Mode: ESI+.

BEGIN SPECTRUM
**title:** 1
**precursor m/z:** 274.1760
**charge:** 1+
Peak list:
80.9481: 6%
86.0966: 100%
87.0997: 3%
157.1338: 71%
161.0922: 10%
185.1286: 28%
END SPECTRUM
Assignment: C12H24N3O4+; most likely C12H23N3O4 as [M+H]+. No structure assigned. (p = 0.99). Eluted at 0.5 min.
Possible structures for C12H23N3O4 [M+H]+ (probability): Ile-Ala-Ala, CCC(C)C(N)C(=O)NC(C)C(=O)NC(C)C(=O)O, p=13%; Leu-Ala-Ala, CC(C)CC(N)C(=O)NC(C)C(=O)NC(C)C(=O)O, p=7%; Ala-Ile-Ala, CCC(C)C(NC(=O)C(C)N)C(=O)NC(C)C(=O)O, p=5%; Ala-Leu-Ala, CC(C)CC(NC(=O)C(C)N)C(=O)NC(C)C(=O)O, p=3%; none of these, p=72%
Annotated peaks: 86.0966: C5H12N+ (C7H12N2O4 lost); 157.1338: C8H17N2O+ (C4H7NO3 lost); 161.0922: C6H13N2O3+ (C6H11NO lost); 185.1286: C9H17N2O2+ (C3H7NO2 lost)

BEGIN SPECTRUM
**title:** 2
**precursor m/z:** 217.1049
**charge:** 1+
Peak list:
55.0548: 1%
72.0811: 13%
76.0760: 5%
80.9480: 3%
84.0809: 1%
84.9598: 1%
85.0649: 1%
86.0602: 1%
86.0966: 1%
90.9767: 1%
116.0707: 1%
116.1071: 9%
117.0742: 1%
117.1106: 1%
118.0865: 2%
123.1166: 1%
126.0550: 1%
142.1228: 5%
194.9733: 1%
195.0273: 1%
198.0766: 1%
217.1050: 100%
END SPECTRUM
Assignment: Tentative composition C9H14N4NaO+. This scan alone may not settle the call. Eluted at 0.5 min.

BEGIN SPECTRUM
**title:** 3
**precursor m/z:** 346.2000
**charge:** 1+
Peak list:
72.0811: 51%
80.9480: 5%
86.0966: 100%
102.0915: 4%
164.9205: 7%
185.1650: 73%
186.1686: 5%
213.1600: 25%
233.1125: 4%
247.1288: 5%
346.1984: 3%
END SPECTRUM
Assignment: [M+H]+ of C15H27N3O6; a weak lead is Leu-Asp-Val, CC(C)CC(N)C(=O)NC(CC(=O)O)C(=O)NC(C(=O)O)C(C)C or something close to it. (p = 0.51). Eluted at 0.5 min.
Annotated peaks: 72.0811: C4H10N+; 86.0966: C5H12N+; 102.0915: C5H12NO+; 185.1650: C10H21N2O+ (C5H7NO5 lost); 213.1600: C11H21N2O2+ (C4H7NO4 lost); 233.1125: C9H17N2O5+ (C6H11NO lost); 247.1288: C10H19N2O5+ (C5H9NO lost); 346.1984: C15H28N3O6+ precursor

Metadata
Source given for the study: environmental samples
Acquired on: Q Exactive
Preparation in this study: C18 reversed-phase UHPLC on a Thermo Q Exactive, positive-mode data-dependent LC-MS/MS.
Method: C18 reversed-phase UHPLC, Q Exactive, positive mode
Study: EMP 500 Metabolomics
